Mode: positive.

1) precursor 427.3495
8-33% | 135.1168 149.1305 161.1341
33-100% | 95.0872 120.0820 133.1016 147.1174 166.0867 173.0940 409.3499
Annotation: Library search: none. No confident formula. Fragments with one fitting formula: 95.0872 C7H11+. It comes off at 9.0 min.

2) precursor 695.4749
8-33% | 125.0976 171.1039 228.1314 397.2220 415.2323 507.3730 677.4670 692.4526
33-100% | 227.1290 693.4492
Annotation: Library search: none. Tentative formulas, best first: C37H68NaO10+ 0.45. Losses from the precursor: H2O to 677.4670. It comes off at 8.4 min.

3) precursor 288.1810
0-8% | 101.0605 [C5H9O2+] 129.0730 138.0545 [C7H8NO2+] 174.0748 [C7H12NO4+] 181.0524 235.0852
8-33% | 156.0664 [C7H10NO3+] 199.0637 217.0754
33-100% | 128.0707 [C6H10NO2+]
Annotation: Ion C14H26NO5+, likely [M+H]+ of C14H25NO5; structure open. It comes off at 3.6 min.
Structure candidates for C14H25NO5 [M+H]+, most likely first: 0.09 CC(C)(C)OC(=O)N1CCCC(C(=O)OCCCO)C1 (in silico); 0.05 COCCOC(=O)C1CCCN(C(=O)OC(C)(C)C)C1 (in silico); 0.86 not listed

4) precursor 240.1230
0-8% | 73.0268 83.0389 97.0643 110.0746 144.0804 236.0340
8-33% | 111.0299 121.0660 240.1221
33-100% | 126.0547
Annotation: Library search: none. Tentative formulas, best first: C12H18NO4+ 0.65. Top candidate: [M+H]+ of C12H17NO4. If C12H18NO4+: fragments: 144.0804 C10H10N+, 126.0547 C6H8NO2+, 121.0660 C8H9O+, 97.0643 C6H9O+, 73.0268 C3H5O2+. It comes off at 3.4 min.

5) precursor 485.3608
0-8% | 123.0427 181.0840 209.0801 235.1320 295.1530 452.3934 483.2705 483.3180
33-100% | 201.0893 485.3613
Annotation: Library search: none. Tentative formulas, best first: C26H49N2O6+ 0.23. It comes off at 10.5 min.

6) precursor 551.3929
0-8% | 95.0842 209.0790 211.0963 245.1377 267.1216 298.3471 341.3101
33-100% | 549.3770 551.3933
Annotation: Best ion formula, uncertain: C30H56NaO7+. It comes off at 9.6 min.

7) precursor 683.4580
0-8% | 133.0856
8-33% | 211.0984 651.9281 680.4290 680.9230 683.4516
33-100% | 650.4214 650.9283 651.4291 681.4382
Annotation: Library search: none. No confident formula. Losses from the precursor: CH4O to 651.4291. It comes off at 8.9 min.

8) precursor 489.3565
0-8% | 251.1280 411.3626 [C27H48NaO+] 487.3618
8-33% | 234.1201 235.1313
33-100% | 233.1146 [C12H18NaO3+] 489.3542 [C28H50NaO5+ (precursor)]
Annotation: Ion C28H50NaO5+, likely [M+Na]+ of C28H50O5; structure open. It comes off at 9.8 min.

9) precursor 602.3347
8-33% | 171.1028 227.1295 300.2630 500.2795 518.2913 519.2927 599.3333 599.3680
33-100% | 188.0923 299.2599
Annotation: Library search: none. Tentative formulas, best first: C33H48NO9+ 0.17. It comes off at 6.5 min.

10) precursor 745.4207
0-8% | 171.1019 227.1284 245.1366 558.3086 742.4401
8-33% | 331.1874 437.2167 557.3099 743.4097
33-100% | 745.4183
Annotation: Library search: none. No confident formula. It comes off at 8.1 min.

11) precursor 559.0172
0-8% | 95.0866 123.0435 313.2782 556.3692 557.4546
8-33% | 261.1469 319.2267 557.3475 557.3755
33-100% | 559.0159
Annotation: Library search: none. No confident formula. Fragments with one fitting formula: 95.0866 C7H11+. It comes off at 8.7 min.

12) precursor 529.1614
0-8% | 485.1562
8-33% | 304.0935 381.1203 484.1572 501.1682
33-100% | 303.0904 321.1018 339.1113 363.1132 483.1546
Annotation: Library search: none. Tentative formulas, best first: C29H25N2O8+ 0.37. Losses from the precursor: CO to 501.1682, CH2O2 to 483.1546. It comes off at 2.7 min.

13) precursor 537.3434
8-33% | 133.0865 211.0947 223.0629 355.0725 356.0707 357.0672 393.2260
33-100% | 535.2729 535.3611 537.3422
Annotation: Best ion formula, uncertain: C28H50NaO8+. Another ion of the same compound would help confirm this. It comes off at 9.0 min.

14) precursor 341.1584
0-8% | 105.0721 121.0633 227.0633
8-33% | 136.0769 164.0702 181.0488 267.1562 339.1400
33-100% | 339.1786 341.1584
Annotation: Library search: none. No confident formula. Losses from the precursor: C2H2O3 to 267.1562. It comes off at 4.1 min.

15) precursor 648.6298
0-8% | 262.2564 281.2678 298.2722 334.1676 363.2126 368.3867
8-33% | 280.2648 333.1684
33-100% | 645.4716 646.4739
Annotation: Best ion formula, uncertain: C42H82NO3+. Much of the strong signal is not assigned to this ion. It comes off at 10.9 min.

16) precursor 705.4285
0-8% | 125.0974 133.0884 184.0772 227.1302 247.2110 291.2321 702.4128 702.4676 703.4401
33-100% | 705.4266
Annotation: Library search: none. No confident formula. It comes off at 7.5 min.

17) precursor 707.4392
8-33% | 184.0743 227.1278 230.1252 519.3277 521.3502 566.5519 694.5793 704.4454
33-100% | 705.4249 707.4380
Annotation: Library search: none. No confident formula. It comes off at 8.3 min.

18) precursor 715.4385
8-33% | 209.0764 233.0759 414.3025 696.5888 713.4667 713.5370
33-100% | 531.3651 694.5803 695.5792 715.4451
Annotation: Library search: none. No confident formula. It comes off at 9.6 min.

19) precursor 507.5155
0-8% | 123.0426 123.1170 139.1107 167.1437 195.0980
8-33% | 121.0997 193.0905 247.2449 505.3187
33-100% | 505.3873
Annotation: Best ion formula, uncertain: C34H67O2+. Much of the strong signal is not assigned to this ion. It comes off at 10.2 min.

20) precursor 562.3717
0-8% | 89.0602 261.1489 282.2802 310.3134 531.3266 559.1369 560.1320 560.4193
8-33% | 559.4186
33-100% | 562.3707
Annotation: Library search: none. No confident formula. Losses from the precursor: CH5N to 531.3266. Fragments with one fitting formula: 89.0602 C4H9O2+. It comes off at 9.0 min.

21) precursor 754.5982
8-33% | 161.1339 [C12H17+] 537.4700 [C37H61O2+] 692.5577 [C45H74NO4+] 696.5868 [C45H78NO4+] 752.5143
33-100% | 255.2099 [C19H27+] 694.5782 [C45H76NO4+] 695.5815 751.5034 754.6020 [C47H80NO6+ (precursor)]
Annotation: Best ion formula, uncertain: C47H80NO6+. It comes off at 9.9 min.

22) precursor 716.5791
0-8% | 158.0819 [C7H12NO3+] 324.2793 357.2812 [C24H37O2+] 359.2914 [C24H39O2+] 418.3235
8-33% | 323.2755 [C24H35+] 342.2867 417.3188
33-100% | 341.2845 [C24H37O+] 416.3168 [C26H42NO3+]
Annotation: Ion C44H78NO6+, likely [M+H]+ of C44H77NO6; structure open. Class: Steroids and steroid derivatives. It comes off at 10.4 min.
Structure candidates for C44H77NO6 [M+H]+, most likely first: 0.17 CCCCCCC(O)CCCCCCCCCCC(=O)OC1CCC2(C)C(CCC3C2CCC2(C)C(C(C)CCC(=O)NCC(=O)O)CCC32)C1 (in silico); 0.83 not listed

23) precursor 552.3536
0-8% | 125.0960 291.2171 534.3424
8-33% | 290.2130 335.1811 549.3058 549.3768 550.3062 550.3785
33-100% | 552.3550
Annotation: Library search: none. No confident formula. Losses from the precursor: H2O to 534.3424. It comes off at 5.6 min.

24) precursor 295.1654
0-8% | 95.0576 98.9764 149.0556 [C4H9N2O4+] 196.1140 [C14H14N+]
8-33% | 83.0492 [C5H7O+] 133.0749 [C8H9N2+] 177.0999 197.1299 [C10H17N2O2+]
33-100% | 195.1138 [C10H15N2O2+] 295.1646 [C15H23N2O4+ (precursor)]
Annotation: Best ion formula, uncertain: C15H23N2O4+. It comes off at 3.0 min.

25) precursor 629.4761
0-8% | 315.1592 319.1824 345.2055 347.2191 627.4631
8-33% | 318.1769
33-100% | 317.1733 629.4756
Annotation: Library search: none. Tentative formulas, best first: C34H65N2O8+ 0.09. It comes off at 11.1 min.

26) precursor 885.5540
0-8% | 857.5491
8-33% | 548.2389 579.2590 [C34H35N4O5+] 606.2520 609.2653 883.6091
33-100% | 547.2343 [C33H31N4O4+] 607.2562 [C35H35N4O6+] 608.2592 885.5569 [C55H73N4O6+ (precursor)]
Annotation: Ion C55H73N4O6+, likely [M+H]+ of C55H72N4O6; structure open. Class: Tetrapyrroles and derivatives. It comes off at 10.1 min.
Structure candidates for C55H72N4O6 [M+H]+, most likely first: 0.30 C=CC1=C(C)C2=NC1=CC1=NC(=C(CC)C1=CO)C=c1[nH]c3c(c1C)C(=O)C(C(=O)OC)C=3C1=NC(=C2)C(C)C1CCC(=O)OCC=C(C)CCCC(C)CCCC(C)CCCC(C)C; 0.07 C=CC1=C(C)C2=NC1=CC1=NC(=CC3=NC4=C(C5=NC(=C2)C(C)C5CCC(=O)OCC=C(C)CCCC(C)CCCC(C)CCCC(C)C)C(O)(C(=O)OC)C(=O)C4=C3C)C(CC)=C1C; 0.04 C=CC1=C2C=C3N=C(C=c4[nH]c5c(c4C)C(=O)C(C(=O)OC)C=5C4=NC(=CC(=N2)C1=CO)C(C)C4CCC(=O)OCC=C(C)CCCC(C)CCCC(C)CCCC(C)C)C(CC)=C3C; 0.59 not listed

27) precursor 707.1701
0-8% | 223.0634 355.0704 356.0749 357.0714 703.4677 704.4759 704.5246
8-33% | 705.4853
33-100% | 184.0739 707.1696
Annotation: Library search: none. Tentative formulas, best first: C28H35O21+ 0.26. It comes off at 10.1 min.

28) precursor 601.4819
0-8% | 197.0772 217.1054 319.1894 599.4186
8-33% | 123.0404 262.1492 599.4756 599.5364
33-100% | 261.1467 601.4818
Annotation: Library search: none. Tentative formulas, best first: C33H65N2O7+ 0.14. It comes off at 11.4 min.

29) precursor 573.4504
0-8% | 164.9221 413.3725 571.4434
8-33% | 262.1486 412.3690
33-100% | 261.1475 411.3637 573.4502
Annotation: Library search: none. Tentative formulas, best first: C31H61N2O7+ 0.17. It comes off at 10.9 min.

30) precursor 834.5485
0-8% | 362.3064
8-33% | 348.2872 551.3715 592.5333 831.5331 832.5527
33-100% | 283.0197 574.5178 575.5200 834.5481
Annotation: Likely the lipid PI-Cer 35:0;O3 (C41H82NO12P, [M+Na]+). Another ion of the same compound would help confirm this. It comes off at 9.4 min.

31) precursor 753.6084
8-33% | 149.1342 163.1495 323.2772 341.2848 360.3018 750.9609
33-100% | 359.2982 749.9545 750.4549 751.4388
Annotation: Ion formula C48H81O6+; adduct and structure open. It comes off at 7.5 min.

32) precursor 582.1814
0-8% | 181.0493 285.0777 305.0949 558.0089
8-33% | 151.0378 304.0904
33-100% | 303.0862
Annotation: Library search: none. Tentative formulas, best first: C26H32NO14+ 0.28; C30H32NO9S+ 0.13. It comes off at 2.1 min.

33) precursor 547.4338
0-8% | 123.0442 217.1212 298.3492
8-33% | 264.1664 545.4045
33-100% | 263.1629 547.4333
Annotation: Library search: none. Tentative formulas, best first: C29H59N2O7+ 0.09. It comes off at 11.3 min.

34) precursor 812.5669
0-8% | 284.8105 313.2761 326.3059 [C20H40NO2+] 483.3647 550.5345 554.5471 810.5338
8-33% | 809.5451
33-100% | 552.5370 [C35H70NO3+] 553.5391
Annotation: Ion C41H83NO12P+, likely [M+H]+ of C41H82NO12P; structure open. It comes off at 9.9 min.

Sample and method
Sample origin: Homo sapiens
MS platform: maXis
Study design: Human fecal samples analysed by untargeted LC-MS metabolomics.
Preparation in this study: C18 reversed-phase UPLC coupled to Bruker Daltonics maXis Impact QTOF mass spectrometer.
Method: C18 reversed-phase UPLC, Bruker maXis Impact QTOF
Material: feces
Study: ONR - Human- QTOF
